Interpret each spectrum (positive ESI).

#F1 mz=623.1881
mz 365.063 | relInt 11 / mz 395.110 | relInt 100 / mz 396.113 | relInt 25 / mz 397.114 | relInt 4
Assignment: Tentative formulas, best first: C32H35N2O7S2+ (score 0.21, explains 100%). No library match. Observed at 272 s.

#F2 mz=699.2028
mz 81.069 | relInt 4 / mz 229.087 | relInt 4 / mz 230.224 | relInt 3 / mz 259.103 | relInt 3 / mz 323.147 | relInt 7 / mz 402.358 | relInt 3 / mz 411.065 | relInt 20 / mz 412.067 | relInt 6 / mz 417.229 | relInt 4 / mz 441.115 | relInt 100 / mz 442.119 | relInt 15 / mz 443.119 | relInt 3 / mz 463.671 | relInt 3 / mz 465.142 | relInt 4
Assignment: Tentative formulas, best first: C33H35N2O15+ (score 0.12, explains 78%). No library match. Observed at 345 s.

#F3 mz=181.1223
mz 77.038 | relInt 9 | annotation C6H5+ / mz 79.054 | relInt 16 | annotation C6H7+ / mz 107.084 | relInt 100 | annotation C8H11+ / mz 109.066 | relInt 12 / mz 109.101 | relInt 17 | annotation C8H13+ / mz 111.969 | relInt 10 / mz 117.071 | relInt 9 / mz 135.081 | relInt 60 / mz 136.085 | relInt 7 / mz 136.111 | relInt 7 / mz 139.963 | relInt 7 / mz 141.071 | relInt 7 / mz 141.957 | relInt 8 / mz 148.079 | relInt 11 / mz 153.051 | relInt 8 / mz 153.091 | relInt 20 | annotation C9H13O2+ / mz 155.046 | relInt 8 / mz 155.104 | relInt 7 / mz 159.969 | relInt 7 / mz 166.063 | relInt 7 / mz 177.039 | relInt 6 / mz 181.125 | relInt 44
Assignment: Ion C11H17O2+, likely [M+H]+ of C11H16O2; structure open. Observed at 342 s.

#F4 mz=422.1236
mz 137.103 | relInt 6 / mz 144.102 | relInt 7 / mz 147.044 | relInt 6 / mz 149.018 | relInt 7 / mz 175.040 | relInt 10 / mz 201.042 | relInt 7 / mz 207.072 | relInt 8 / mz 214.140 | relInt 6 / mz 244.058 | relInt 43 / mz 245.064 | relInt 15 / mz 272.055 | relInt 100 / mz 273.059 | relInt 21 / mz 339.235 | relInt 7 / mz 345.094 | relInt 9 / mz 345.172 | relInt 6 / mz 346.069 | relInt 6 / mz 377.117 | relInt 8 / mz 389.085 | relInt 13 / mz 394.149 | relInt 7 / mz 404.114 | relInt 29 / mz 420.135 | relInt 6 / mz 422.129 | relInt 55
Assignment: Precursor loses H2O to 404.114. Fragments with one fitting formula: 144.102 C7H14NO2+. No confident formula. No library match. Observed at 232 s.

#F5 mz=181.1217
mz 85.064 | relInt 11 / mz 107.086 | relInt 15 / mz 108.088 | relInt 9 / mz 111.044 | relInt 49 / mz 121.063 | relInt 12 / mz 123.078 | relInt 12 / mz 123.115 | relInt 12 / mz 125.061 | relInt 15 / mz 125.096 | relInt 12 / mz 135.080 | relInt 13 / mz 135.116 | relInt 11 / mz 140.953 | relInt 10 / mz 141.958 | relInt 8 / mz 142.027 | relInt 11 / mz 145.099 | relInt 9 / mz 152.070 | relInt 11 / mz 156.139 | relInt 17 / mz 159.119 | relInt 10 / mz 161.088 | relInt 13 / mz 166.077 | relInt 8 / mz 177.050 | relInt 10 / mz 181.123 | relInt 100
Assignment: Ion formula probably C11H17O2+. Observed at 400 s.

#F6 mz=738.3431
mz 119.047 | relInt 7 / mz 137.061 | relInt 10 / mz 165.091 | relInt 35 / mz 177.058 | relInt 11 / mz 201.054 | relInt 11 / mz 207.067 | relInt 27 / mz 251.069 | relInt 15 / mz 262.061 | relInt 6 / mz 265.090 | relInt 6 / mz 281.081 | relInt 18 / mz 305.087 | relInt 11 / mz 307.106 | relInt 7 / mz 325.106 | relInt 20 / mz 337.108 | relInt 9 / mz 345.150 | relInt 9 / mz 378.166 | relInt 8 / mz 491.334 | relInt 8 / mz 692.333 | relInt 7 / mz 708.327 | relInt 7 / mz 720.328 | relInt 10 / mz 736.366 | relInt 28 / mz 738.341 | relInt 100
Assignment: Fragments with one fitting formula: 165.091 C10H13O2+. No confident formula. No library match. Observed at 217 s.

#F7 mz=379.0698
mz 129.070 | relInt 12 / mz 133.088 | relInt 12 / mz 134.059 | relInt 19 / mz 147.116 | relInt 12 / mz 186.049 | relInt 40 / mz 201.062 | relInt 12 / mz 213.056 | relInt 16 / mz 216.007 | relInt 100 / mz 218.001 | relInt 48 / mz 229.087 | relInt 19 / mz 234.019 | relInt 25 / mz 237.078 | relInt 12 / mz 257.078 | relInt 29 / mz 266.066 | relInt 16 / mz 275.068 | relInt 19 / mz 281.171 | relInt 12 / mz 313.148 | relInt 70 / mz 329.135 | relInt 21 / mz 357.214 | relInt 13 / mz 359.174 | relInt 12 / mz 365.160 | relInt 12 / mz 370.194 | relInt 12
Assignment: Fragments with one fitting formula: 129.070 C10H9+. No confident formula. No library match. Observed at 431 s.

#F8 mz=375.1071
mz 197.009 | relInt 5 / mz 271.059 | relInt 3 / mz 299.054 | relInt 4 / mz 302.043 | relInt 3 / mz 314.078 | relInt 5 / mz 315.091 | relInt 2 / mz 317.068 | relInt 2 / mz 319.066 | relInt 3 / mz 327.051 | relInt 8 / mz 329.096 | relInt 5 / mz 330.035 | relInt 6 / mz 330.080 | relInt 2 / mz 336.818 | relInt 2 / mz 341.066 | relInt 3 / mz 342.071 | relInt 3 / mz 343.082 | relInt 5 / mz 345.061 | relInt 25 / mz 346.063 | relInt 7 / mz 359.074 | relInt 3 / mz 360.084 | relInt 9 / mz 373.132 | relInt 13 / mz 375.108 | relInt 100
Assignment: Ion C19H19O8+, likely [M+H]+ of C19H18O8; structure open. Observed at 310 s.

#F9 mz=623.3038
mz 231.054 | relInt 5 / mz 244.059 | relInt 4 / mz 245.933 | relInt 4 / mz 259.094 | relInt 7 | annotation C13H16NaO4+ / mz 260.102 | relInt 5 / mz 266.056 | relInt 4 / mz 282.093 | relInt 4 / mz 290.079 | relInt 4 / mz 323.147 | relInt 100 | annotation C15H24NaO6+ / mz 324.146 | relInt 13 / mz 325.159 | relInt 4 / mz 362.098 | relInt 4 / mz 366.152 | relInt 4 / mz 367.076 | relInt 4 / mz 383.040 | relInt 4 / mz 386.113 | relInt 10 / mz 386.300 | relInt 3 / mz 397.043 | relInt 4 / mz 397.089 | relInt 4 / mz 405.118 | relInt 5 / mz 494.724 | relInt 4 / mz 607.150 | relInt 4
Assignment: Ion formula probably C30H48NaO12+. Observed at 343 s.

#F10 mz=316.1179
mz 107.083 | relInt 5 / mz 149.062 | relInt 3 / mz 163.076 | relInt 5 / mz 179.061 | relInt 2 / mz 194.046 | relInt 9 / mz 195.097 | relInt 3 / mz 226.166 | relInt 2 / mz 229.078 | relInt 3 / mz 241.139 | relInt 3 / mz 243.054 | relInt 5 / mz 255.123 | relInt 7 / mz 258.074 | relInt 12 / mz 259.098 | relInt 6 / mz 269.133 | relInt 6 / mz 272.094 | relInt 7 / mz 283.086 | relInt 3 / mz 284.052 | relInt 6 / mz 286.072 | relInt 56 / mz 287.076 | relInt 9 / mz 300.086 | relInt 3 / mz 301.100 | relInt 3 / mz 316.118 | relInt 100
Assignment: Ion formula probably C17H18NO5+. Observed at 359 s.

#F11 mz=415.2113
mz 91.055 | relInt 5 / mz 107.085 | relInt 4 | annotation C8H11+ / mz 111.044 | relInt 4 | annotation C6H7O2+ / mz 119.085 | relInt 100 | annotation C9H11+ / mz 120.087 | relInt 14 / mz 135.081 | relInt 19 | annotation C9H11O+ / mz 259.098 | relInt 3 / mz 285.040 | relInt 3 / mz 328.059 | relInt 8 / mz 331.050 | relInt 5 / mz 346.066 | relInt 8 / mz 361.092 | relInt 9 / mz 374.058 | relInt 4 / mz 386.102 | relInt 4 / mz 389.088 | relInt 38 / mz 401.119 | relInt 4 / mz 404.112 | relInt 8 / mz 415.208 | relInt 9 | annotation precursor
Assignment: Ion C24H31O6+, likely [M+H]+ of C24H30O6; structure open. Observed at 343 s.

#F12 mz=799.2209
mz 119.085 | relInt 4 | annotation C9H11+ / mz 156.048 | relInt 4 / mz 182.095 | relInt 3 / mz 251.075 | relInt 4 / mz 259.096 | relInt 4 / mz 281.082 | relInt 5 / mz 323.149 | relInt 5 | annotation C17H23O6+ / mz 341.064 | relInt 8 | annotation C18H13O7+ / mz 359.079 | relInt 13 | annotation C9H20NaO13+ / mz 385.185 | relInt 4 / mz 389.126 | relInt 37 / mz 390.131 | relInt 8 / mz 411.105 | relInt 100 / mz 412.106 | relInt 17 / mz 413.121 | relInt 4 / mz 434.692 | relInt 3 / mz 437.194 | relInt 54 / mz 438.192 | relInt 26 / mz 439.203 | relInt 6 | annotation C31H28NaO+ / mz 440.201 | relInt 4 / mz 765.226 | relInt 3 / mz 797.407 | relInt 4
Assignment: Ion formula probably C40H40NaO16+. Observed at 360 s.

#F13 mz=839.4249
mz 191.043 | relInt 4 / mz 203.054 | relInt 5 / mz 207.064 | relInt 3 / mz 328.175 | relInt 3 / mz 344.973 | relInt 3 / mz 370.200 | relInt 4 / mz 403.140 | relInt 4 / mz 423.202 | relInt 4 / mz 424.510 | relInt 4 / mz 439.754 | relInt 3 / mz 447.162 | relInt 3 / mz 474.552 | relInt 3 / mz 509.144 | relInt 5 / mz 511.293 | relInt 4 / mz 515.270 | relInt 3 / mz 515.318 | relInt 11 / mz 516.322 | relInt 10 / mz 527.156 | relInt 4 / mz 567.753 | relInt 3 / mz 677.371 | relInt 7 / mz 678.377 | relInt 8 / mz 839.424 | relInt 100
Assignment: Precursor loses C6H10O5 to 677.371, C12H20O10 to 515.318. No confident formula. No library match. Observed at 387 s.

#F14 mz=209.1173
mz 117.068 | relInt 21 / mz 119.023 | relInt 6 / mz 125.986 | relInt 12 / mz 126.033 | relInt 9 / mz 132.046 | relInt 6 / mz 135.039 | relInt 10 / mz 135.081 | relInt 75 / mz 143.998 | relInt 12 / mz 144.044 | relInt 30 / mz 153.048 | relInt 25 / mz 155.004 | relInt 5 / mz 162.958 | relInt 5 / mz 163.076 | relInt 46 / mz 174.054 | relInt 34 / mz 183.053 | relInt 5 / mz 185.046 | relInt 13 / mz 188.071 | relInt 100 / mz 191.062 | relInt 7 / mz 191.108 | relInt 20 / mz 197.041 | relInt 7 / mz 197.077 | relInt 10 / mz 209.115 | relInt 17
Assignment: Composition C12H17O3+; not identified further. Some main peaks are unassigned, so the spectrum may be mixed. Observed at 342 s.

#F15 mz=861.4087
mz 145.047 | relInt 1 | annotation C4H10NaO4+ / mz 284.048 | relInt 1 / mz 310.107 | relInt 1 / mz 340.119 | relInt 2 / mz 354.271 | relInt 1 / mz 358.167 | relInt 1 / mz 358.665 | relInt 2 / mz 365.099 | relInt 2 / mz 407.120 | relInt 1 / mz 414.087 | relInt 1 / mz 421.132 | relInt 2 / mz 439.186 | relInt 1 / mz 439.217 | relInt 1 | annotation C19H35O11+ / mz 439.680 | relInt 1 / mz 441.117 | relInt 2 | annotation C23H21O9+ / mz 527.165 | relInt 2 / mz 537.304 | relInt 13 / mz 538.310 | relInt 2 / mz 699.357 | relInt 7 / mz 700.365 | relInt 2 / mz 858.392 | relInt 2 / mz 861.408 | relInt 100 | annotation precursor
Assignment: Ion formula probably C39H66NaO19+. Observed at 349 s.

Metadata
Organism or sample type: Citrus sinensis
Mass spectrometer: maXis 4G
Preparation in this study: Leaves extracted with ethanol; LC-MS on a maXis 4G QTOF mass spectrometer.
Material: leaf
Method: maXis 4G LC-MS
Extract: ethanol
Project: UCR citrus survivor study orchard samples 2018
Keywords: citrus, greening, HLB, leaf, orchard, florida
